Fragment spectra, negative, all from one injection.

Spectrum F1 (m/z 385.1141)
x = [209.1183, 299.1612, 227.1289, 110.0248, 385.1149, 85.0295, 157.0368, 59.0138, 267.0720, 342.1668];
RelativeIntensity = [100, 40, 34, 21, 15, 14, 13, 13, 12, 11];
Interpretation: Ion formula probably C17H21O10-. Collision energy 27.5.
Fragment ions: 59.0138 C2H3O2- | 85.0295 C4H5O2- | 209.1183 C12H17O3- | 267.0720 C9H15O9- | 385.1149 C17H21O10- (precursor)

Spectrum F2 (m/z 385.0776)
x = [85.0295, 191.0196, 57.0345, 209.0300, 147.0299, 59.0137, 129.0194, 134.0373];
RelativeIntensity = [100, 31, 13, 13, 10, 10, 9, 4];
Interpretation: [M-H]- of C16H18O11, probably O-Feruloylgalactaric acid, COc1cc(C=CC(=O)OC(C(=O)O)C(O)C(O)C(O)C(=O)O)ccc1O. Class: Organooxygen compounds. Collision energy 27.5.
Possible structures for C16H18O11 [M-H]- (probability): O-Feruloylgalactaric acid, COc1cc(C=CC(=O)OC(C(=O)O)C(O)C(O)C(O)C(=O)O)ccc1O 0.82 | not listed 0.18
Fragment ions: 57.0345 C3H5O- | 59.0137 C2H3O2- acetate or sugar cross-ring ion | 85.0295 C4H5O2- | 129.0194 C5H5O4- | 147.0299 C5H7O5- | 191.0196 C6H7O7- from *C(C(=O)O)C(O)C(O)C(O)C(=O)O | 209.0300 C6H9O8- from *OC(C(=O)O)C(O)C(O)C(O)C(=O)O

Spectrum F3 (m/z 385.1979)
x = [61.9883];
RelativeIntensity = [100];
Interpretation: Ion formula probably C18H29N2O7-. Collision energy 27.5.

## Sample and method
Study organism: Rostellularia procumbens
Acquired on: Q Exactive
Title: Reference metabolome of Rostellularia procumbens, several tissues, redundant spectra removed
